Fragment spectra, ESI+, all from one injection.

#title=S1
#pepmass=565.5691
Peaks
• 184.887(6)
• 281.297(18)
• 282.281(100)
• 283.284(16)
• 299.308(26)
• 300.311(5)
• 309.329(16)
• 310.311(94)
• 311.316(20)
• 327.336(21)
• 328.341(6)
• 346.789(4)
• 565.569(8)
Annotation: Likely N-[2-(hexadecanoylamino)ethyl]octadecanamide, CCCCCCCCCCCCCCCCCC(=O)NCCNC(=O)CCCCCCCCCCCCCCC or a close isomer (C36H72N2O2, [M+H]+). Class: Fatty Acyls. RT 554 s.
Annotated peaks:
565.569 precursor
327.336 C20H43N2O+
310.311 C20H40NO+
299.308 C18H39N2O+
282.281 C18H36NO+
281.297 C18H37N2+
Structure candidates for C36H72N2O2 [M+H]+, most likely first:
N-[2-(hexadecanoylamino)ethyl]octadecanamide, CCCCCCCCCCCCCCCCCC(=O)NCCNC(=O)CCCCCCCCCCCCCCC 0.73
none of these 0.27

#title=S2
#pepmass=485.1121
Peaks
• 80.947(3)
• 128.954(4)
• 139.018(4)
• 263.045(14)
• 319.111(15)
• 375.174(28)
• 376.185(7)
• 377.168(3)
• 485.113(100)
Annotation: Ion formula C23H21F3N2NaO3S+; adduct and structure open. This ion alone may not settle the call. RT 455 s.

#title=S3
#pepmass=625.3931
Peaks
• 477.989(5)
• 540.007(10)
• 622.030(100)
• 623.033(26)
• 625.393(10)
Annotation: Ion formula C32H58NaO10+; adduct and structure open. This ion alone may not settle the call. Some main peaks are unassigned, so the spectrum may be mixed. RT 396 s.

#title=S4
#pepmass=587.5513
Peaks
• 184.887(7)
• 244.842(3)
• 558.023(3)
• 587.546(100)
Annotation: Ion formula C36H72N2NaO2+; adduct and structure open. This ion alone may not settle the call. RT 551 s.

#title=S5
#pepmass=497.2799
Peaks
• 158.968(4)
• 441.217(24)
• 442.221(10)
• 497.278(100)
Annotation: Tentatively bis(2,4-ditert-butylphenyl) hydrogen phosphate, CC(C)(C)c1ccc(OP(=O)(O)Oc2ccc(C(C)(C)C)cc2C(C)(C)C)c(C(C)(C)C)c1 (C28H43O4P, [M+Na]+). Class: Organic phosphoric acids and derivatives. This ion alone may not settle the call. RT 471 s.
Annotated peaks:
497.278 precursor
441.217 C24H35NaO4P+ (loss of C4H8)

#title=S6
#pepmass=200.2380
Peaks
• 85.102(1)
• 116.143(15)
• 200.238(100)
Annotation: Ion formula C13H30N+; adduct and structure open. RT 273 s.
Annotated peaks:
200.238 precursor
116.143 C7H18N+ (loss of C6H12)
85.102 C6H13+ (loss of C7H17N)

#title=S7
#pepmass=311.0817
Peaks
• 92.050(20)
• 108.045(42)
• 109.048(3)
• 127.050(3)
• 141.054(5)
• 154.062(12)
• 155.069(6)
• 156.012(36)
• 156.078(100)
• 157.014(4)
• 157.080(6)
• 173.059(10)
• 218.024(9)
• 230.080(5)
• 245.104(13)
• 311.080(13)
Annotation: [M+H]+ of C12H14N4O4S, probably Sulfadimethoxine, COc1cc(NS(=O)(=O)c2ccc(N)cc2)nc(OC)n1. Class: Benzene and substituted derivatives. RT 228 s.
Annotated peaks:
311.080 precursor
245.104 C12H13N4O2+ (loss of H2O2S)
218.024 C6H8N3O4S+ (*S(=O)(=O)Nc1cc(OC)nc(OC)n1)
156.078 C6H10N3O2+ (*Nc1cc(OC)nc(OC)n1)
156.012 C6H6NO2S+ (*S(=O)(=O)c1ccc(N)cc1)
155.069 C8H11O3+ (loss of C4H4N4OS)
154.062 C6H8N3O2+ (*Nc1cc(OC)nc(OC)n1)
141.054 C7H9O3+ (loss of C5H6N4OS)
108.045 C6H6NO+
92.050 C6H6N+ (*c1ccc(N)cc1)
Structure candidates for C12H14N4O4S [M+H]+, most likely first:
Sulfadimethoxine, COc1cc(NS(=O)(=O)c2ccc(N)cc2)nc(OC)n1 0.79
sulphamoprine, COc1cc(OC)nc(NS(=O)(=O)c2ccc(N)cc2)n1 0.09
Sulfadoxine, COc1ncnc(NS(=O)(=O)c2ccc(N)cc2)c1OC 0.05
none of these 0.07

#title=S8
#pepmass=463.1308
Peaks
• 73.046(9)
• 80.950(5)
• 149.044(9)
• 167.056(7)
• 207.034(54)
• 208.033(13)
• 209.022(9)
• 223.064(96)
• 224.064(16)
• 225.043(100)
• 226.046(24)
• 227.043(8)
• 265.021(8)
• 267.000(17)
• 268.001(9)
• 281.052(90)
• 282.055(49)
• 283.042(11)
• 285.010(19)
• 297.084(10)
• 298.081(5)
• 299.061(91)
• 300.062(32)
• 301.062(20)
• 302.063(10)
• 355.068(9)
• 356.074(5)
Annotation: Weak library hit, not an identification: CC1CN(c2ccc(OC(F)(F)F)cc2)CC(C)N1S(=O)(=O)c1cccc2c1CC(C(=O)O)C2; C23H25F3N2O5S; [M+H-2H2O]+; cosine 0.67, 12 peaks. RT 455 s.

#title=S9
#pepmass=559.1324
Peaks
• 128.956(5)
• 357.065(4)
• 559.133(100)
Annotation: Likely siloxane background ion. A better scan would help confirm this. RT 497 s.

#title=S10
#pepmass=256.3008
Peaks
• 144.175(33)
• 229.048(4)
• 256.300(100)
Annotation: Ion formula C17H38N+; adduct and structure open. Class: Organonitrogen compounds. A better scan would help confirm this. RT 331 s.
Annotated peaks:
256.300 precursor
144.175 C9H22N+ (loss of C8H16)

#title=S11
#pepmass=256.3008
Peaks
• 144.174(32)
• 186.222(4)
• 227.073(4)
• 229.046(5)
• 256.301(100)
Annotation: Tentative composition C17H38N+. Class: Organonitrogen compounds. RT 332 s.
Annotated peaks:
256.301 precursor
186.222 C12H28N+ (loss of C5H10)
144.174 C9H22N+ (loss of C8H16)

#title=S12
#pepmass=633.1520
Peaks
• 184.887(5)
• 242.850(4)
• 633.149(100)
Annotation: Likely siloxane background ion. A better scan would help confirm this. RT 531 s.

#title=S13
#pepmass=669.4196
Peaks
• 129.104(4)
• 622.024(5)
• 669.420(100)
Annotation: Tentative composition C34H62NaO11+. This ion alone may not settle the call. RT 395 s.

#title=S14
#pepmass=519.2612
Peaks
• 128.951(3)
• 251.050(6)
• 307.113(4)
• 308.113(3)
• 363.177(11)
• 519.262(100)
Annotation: Tentative composition C32H36N2NaO3+. This ion alone may not settle the call. RT 470 s.
Annotated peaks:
519.262 precursor
363.177 C27H23O+ (loss of C5H13N2NaO2)
307.113 C23H15O+

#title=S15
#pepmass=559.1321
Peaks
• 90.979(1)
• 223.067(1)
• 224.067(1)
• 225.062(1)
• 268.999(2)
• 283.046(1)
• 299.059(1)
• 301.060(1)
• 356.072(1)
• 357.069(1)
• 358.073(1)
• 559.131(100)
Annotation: Likely siloxane background ion. A better scan would help confirm this. RT 495 s.

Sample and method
Acquired on: maXis
Study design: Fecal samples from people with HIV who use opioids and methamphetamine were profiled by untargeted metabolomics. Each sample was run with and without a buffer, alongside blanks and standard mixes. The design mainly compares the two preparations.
Run type: blank
Method: C18 RP-UHPLC, Bruker maXis Impact
Dataset: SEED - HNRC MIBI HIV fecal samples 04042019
Keywords: CMI, SEED, HIV, fecal, Human
